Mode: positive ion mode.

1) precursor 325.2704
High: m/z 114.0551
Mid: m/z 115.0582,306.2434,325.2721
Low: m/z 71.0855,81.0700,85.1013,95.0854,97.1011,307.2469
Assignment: The ion is C18H38NaO3+. This ion alone may not settle the call. Some main peaks are unassigned, so the spectrum may be mixed. Elutes at 1838 s.

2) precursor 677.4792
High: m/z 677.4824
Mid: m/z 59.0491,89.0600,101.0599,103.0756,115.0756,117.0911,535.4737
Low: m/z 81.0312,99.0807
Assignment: Fragments with one fitting formula: 117.0911 C6H13O2+, 115.0756 C6H11O2+, 103.0756 C5H11O2+, 101.0599 C5H9O2+, 99.0807 C6H11O+, 89.0600 C4H9O2+, 59.0491 C3H7O+. Elutes at 1779 s.

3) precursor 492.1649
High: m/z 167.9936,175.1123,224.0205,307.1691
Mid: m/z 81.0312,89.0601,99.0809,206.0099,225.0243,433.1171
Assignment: Fragments with one fitting formula: 99.0809 C6H11O+, 89.0601 C4H9O2+. Elutes at 1722 s.

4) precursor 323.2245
High: m/z 71.0859 [C5H11+],85.1014 [C6H13+],93.0004 [C2H5O2S+],114.0549
Mid: m/z 69.0695 [C5H9+],83.0851 [C6H11+],95.0853 [C7H11+],279.2039,284.2939,304.2270
Assignment: Likely formula C16H34O4S ([M+H]+, ion C16H35O4S+). This scan alone may not settle the call. Elutes at 1759 s.
Candidates for C16H34O4S [M+H]+, with the chance of each: 2-(2-dodecylsulfonylethoxy)ethanol, CCCCCCCCCCCCS(=O)(=O)CCOCCO: 41%; not listed: 59%

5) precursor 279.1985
High: m/z 71.0855 [C5H11+],93.0006 [C2H5O2S+ (C12H26O lost)]
Mid: m/z 57.0701 [C4H9+],62.9903 [CH3OS+],85.1017 [C6H13+ (C8H18O3S lost)]
Low: m/z 74.9904 [C2H3OS+],94.0046,94.9962,95.0848,111.0117 [C2H7O3S+ (C12H24 lost)]
Assignment: Likely formula C14H30O3S ([M+H]+, ion C14H31O3S+). Elutes at 1789 s.
Candidates for C14H30O3S [M+H]+, with the chance of each: 2-dodecylsulfonylethanol, CCCCCCCCCCCCS(=O)(=O)CCO: 6%; CCCCCCCCCCCCOS(=O)CCO (in silico): 4%; not listed: 90%

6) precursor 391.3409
High: m/z 71.0856 [C5H11+],85.1011 [C6H13+],89.0599
Mid: m/z 133.0863
Low: m/z 87.0431,90.0628,105.0695,107.0703,195.1227 [C8H19O5+ (C14H28 lost)],389.2526
Assignment: Tentatively 2-[2-[2-(2-tetradecoxyethoxy)ethoxy]ethoxy]ethanol, CCCCCCCCCCCCCCOCCOCCOCCOCCO or a related isomer (C22H46O5, [M+H]+). Likely class: Organooxygen compounds. Elutes at 1828 s.
Candidates for C22H46O5 [M+H]+, with the chance of each: 2-[2-[2-(2-tetradecoxyethoxy)ethoxy]ethoxy]ethanol, CCCCCCCCCCCCCCOCCOCCOCCOCCO: 63%; not listed: 37%

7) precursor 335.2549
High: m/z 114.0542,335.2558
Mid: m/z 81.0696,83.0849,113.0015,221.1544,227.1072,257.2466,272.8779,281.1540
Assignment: Fragments with one fitting formula: 81.0696 C6H9+. Elutes at 1842 s.

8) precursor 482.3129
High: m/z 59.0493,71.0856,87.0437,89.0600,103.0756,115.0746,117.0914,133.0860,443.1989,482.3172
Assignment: Fragments with one fitting formula: 133.0860 C6H13O3+, 117.0914 C6H13O2+, 103.0756 C5H11O2+, 89.0600 C4H9O2+, 87.0437 C4H7O2+, 71.0856 C5H11+, 59.0493 C3H7O+. Elutes at 1731 s.

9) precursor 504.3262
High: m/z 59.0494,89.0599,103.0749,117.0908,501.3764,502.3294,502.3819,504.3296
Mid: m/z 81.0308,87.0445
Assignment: Fragments with one fitting formula: 89.0599 C4H9O2+, 87.0445 C4H7O2+, 59.0494 C3H7O+. Elutes at 1724 s.

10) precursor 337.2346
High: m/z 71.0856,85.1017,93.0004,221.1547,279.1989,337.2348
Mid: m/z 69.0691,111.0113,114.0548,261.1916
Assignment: The ion is C18H34NaO4+. This scan alone may not settle the call. Some main peaks are unassigned, so the spectrum may be mixed. Elutes at 1794 s.

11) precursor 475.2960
High: m/z 251.0471 [C12H12O4P+],307.1101 [C16H20O4P+ (C12H24 lost)],363.1729 [C20H28O4P+ (C8H16 lost)]
Mid: m/z 252.0505,308.1140,364.1764,473.3451
Low: m/z 309.1174,327.2322,365.1790
Assignment: Likely formula C28H43O4P ([M+H]+, ion C28H44O4P+). Likely class: Organic phosphoric acids and derivatives. Elutes at 1837 s.
Candidates for C28H43O4P [M+H]+, with the chance of each: bis(2,4-ditert-butylphenyl) hydrogen phosphate, CC(C)(C)c1ccc(OP(=O)(O)Oc2ccc(C(C)(C)C)cc2C(C)(C)C)c(C(C)(C)C)c1: 30%; bis(2,6-ditert-butylphenyl) hydrogen phosphate, CC(C)(C)c1cccc(C(C)(C)C)c1OP(=O)(O)Oc1c(C(C)(C)C)cccc1C(C)(C)C: 7%; CC(C)(C)CC(C)(C)c1ccc(OP(=O)(O)Oc2ccc(C(C)(C)CC(C)(C)C)cc2)cc1: 4%; bis(3,5-ditert-butylphenyl) hydrogen phosphate, CC(C)(C)c1cc(OP(=O)(O)Oc2cc(C(C)(C)C)cc(C(C)(C)C)c2)cc(C(C)(C)C)c1: 3%; not listed: 56%

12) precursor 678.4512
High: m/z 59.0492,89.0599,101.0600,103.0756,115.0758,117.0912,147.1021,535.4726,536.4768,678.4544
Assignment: Fragments with one fitting formula: 147.1021 C7H15O3+, 117.0912 C6H13O2+, 115.0758 C6H11O2+, 103.0756 C5H11O2+, 101.0600 C5H9O2+, 89.0599 C4H9O2+, 59.0492 C3H7O+. Elutes at 1755 s.

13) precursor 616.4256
High: m/z 59.0491 [C3H7O+],81.0312,89.0600 [C4H9O2+],101.0601 [C5H9O2+],103.0754 [C5H11O2+],115.0760 [C6H11O2+],117.0913 [C6H13O2+],161.1172 [C8H17O3+],175.1330 [C9H19O3+],233.1751 [C12H25O4+]
Assignment: Best ion formula, uncertain: C29H62NO12+. The call may need more than this one scan. Elutes at 1726 s.

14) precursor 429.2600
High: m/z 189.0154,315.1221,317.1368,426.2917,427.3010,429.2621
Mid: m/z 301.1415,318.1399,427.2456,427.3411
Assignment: Likely formula C24H38O5 ([M+Na]+, ion C24H38NaO5+). Elutes at 1803 s.

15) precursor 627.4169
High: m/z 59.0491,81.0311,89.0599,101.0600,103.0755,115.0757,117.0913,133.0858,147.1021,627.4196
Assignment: Fragments with one fitting formula: 147.1021 C7H15O3+, 117.0913 C6H13O2+, 115.0757 C6H11O2+, 103.0755 C5H11O2+, 101.0600 C5H9O2+, 89.0599 C4H9O2+, 59.0491 C3H7O+. Elutes at 1725 s.

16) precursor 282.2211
High: m/z 282.2222 [precursor]
Mid: m/z 134.0966 [C9H12N+ (C11H16 lost)],211.1360 [C15H17N+•]
Low: m/z 135.1001,210.1283 [C15H16N+ (C5H12 lost)],212.1397
Assignment: Likely formula C20H27N ([M+H]+, ion C20H28N+). Elutes at 1816 s.
Candidates for C20H27N [M+H]+, with the chance of each: N-phenyl-4-(2,4,4-trimethylpentan-2-yl)aniline, CC(C)(C)CC(C)(C)c1ccc(Nc2ccccc2)cc1: 16%; 4-(2-methylheptan-2-yl)-N-phenylaniline, CCCCCC(C)(C)c1ccc(Nc2ccccc2)cc1: 5%; not listed: 79%

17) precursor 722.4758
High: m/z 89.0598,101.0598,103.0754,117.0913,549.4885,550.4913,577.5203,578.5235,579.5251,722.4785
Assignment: Fragments with one fitting formula: 117.0913 C6H13O2+, 103.0754 C5H11O2+, 101.0598 C5H9O2+, 89.0598 C4H9O2+. Elutes at 1702 s.

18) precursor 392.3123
High: m/z 392.3144 [precursor]
Mid: m/z 71.0855 [C5H11+],89.0598,105.0707 [C8H9+],194.0959,285.1736
Low: m/z 95.0853 [C7H11+],149.0240,195.1231,303.1844
Assignment: Tentatively the lipid FA 18:1 amide of 2-(2-aminoethoxy)ethanol (C22H43NO3, [M+Na]+). This ion alone may not settle the call. Elutes at 1699 s.

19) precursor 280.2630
High: m/z 67.0542 [C5H7+],69.0698 [C5H9+],81.0698 [C6H9+ (C12H25NO lost)],83.0856 [C6H11+ (C12H23NO lost)],93.0696 [C7H9+ (C11H25NO lost)],95.0859 [C7H11+ (C11H23NO lost)],97.1014 [C7H13+ (C11H21NO lost)],109.1013 [C8H13+ (C10H21NO lost)],123.1167 [C9H15+ (C9H19NO lost)]
Mid: m/z 245.2269 [C18H29+ (H2O + NH3 lost)]
Assignment: Tentatively the lipid FA 18:2 amide (C18H33NO, [M+H]+). Elutes at 1696 s.

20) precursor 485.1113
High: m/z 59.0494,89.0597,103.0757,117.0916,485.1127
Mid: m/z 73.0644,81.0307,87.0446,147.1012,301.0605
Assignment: Fragments with one fitting formula: 117.0916 C6H13O2+, 103.0757 C5H11O2+, 89.0597 C4H9O2+, 87.0446 C4H7O2+, 59.0494 C3H7O+. Elutes at 1706 s.

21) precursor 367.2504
High: m/z 71.0853 [C5H11+],85.1014 [C6H13+],88.0757,93.0009 [C2H5O2S+],137.0266 [C4H9O3S+],191.1066,261.1880 [C14H29O2S+ (C4H10O3 lost)],341.2107
Mid: m/z 75.0440 [C3H7O2+],197.0616
Assignment: Best ion formula, uncertain: C18H39O5S+. This scan alone may not settle the call. Elutes at 1742 s.
Candidates for C18H38O5S [M+H]+, with the chance of each: 2-hexadecoxyethyl hydrogen sulfate, CCCCCCCCCCCCCCCCOCCOS(=O)(=O)O: 14%; {[(12S)-12-hydroxyoctadecyl]oxy}sulfonic acid, CCCCCCC(O)CCCCCCCCCCCOS(=O)(=O)O: 6%; 4-(2-dodecoxyethoxy)butane-1-sulfonic acid, CCCCCCCCCCCCOCCOCCCCS(=O)(=O)O: 5%; not listed: 75%

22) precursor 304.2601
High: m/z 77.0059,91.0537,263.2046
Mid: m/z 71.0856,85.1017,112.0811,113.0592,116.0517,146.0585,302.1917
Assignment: Fragments with one fitting formula: 85.1017 C6H13+, 71.0856 C5H11+. Elutes at 1861 s.

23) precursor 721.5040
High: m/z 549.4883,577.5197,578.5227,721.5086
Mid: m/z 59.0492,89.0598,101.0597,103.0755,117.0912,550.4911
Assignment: Fragments with one fitting formula: 117.0912 C6H13O2+, 103.0755 C5H11O2+, 101.0597 C5H9O2+, 89.0598 C4H9O2+, 59.0492 C3H7O+. Elutes at 1770 s.

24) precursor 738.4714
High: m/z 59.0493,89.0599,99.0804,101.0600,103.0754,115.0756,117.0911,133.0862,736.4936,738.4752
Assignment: Fragments with one fitting formula: 133.0862 C6H13O3+, 117.0911 C6H13O2+, 115.0756 C6H11O2+, 103.0754 C5H11O2+, 101.0600 C5H9O2+, 99.0804 C6H11O+, 89.0599 C4H9O2+, 59.0493 C3H7O+. Elutes at 1877 s.

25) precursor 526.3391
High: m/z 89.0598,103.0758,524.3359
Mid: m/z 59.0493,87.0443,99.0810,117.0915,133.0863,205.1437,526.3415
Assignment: Fragments with one fitting formula: 133.0863 C6H13O3+, 117.0915 C6H13O2+, 103.0758 C5H11O2+, 99.0810 C6H11O+, 89.0598 C4H9O2+, 87.0443 C4H7O2+, 59.0493 C3H7O+. Elutes at 1713 s.

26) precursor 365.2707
High: m/z 71.0855 [C5H11+],85.1014 [C6H13+],93.0008 [C2H5O2S+],261.1891 [C14H29O2S+ (C5H12O2 lost)],279.1998 [C14H31O3S+ (C5H10O lost)]
Mid: m/z 111.0110 [C2H7O3S+],262.1919,280.2022
Low: m/z 83.0852 [C6H11+],99.1166 [C7H15+]
Assignment: Likely formula C19H40O4S ([M+H]+, ion C19H41O4S+). Elutes at 1760 s.

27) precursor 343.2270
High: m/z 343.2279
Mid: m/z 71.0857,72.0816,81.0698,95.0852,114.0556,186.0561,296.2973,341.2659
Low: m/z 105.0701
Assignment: Fragments with one fitting formula: 114.0556 C5H8NO2+, 105.0701 C8H9+, 95.0852 C7H11+, 81.0698 C6H9+, 71.0857 C5H11+. Elutes at 1788 s.

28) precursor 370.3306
High: m/z 308.2955 [C20H38NO+ (C2H6O2 lost)],309.2979
Mid: m/z 106.0861 [C4H12NO2+]
Low: m/z 305.2176,327.2334
Assignment: Tentatively the lipid FA 18:1 amide of 2-(2-aminoethoxy)ethanol (C22H43NO3, [M+H]+). Elutes at 1699 s.

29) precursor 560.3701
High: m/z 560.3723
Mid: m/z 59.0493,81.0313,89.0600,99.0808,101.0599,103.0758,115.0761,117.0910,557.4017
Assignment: Fragments with one fitting formula: 117.0910 C6H13O2+, 115.0761 C6H11O2+, 103.0758 C5H11O2+, 101.0599 C5H9O2+, 99.0808 C6H11O+, 89.0600 C4H9O2+, 59.0493 C3H7O+. Elutes at 1849 s.

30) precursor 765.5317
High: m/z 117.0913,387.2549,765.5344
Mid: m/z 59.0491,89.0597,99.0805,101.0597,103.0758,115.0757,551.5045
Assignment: Fragments with one fitting formula: 117.0913 C6H13O2+, 115.0757 C6H11O2+, 103.0758 C5H11O2+, 101.0597 C5H9O2+, 99.0805 C6H11O+, 89.0597 C4H9O2+, 59.0491 C3H7O+. Elutes at 1767 s.

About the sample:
Source: Streptomyces
Mass spectrometer: maXis
Study design: Paired omics dataset of Pseudomonas, Streptomyces and Nocardia strains grown in different media, with medium controls and blanks. Metabolites were profiled by LC-MS for molecular networking.
Preparation in this study: Cultures grown in DMBgly, KsB, MM9 or R4 media; extracts analysed by LC-MS/MS on a maXis qTOF.
Strain: DH12
Medium: R4
Title: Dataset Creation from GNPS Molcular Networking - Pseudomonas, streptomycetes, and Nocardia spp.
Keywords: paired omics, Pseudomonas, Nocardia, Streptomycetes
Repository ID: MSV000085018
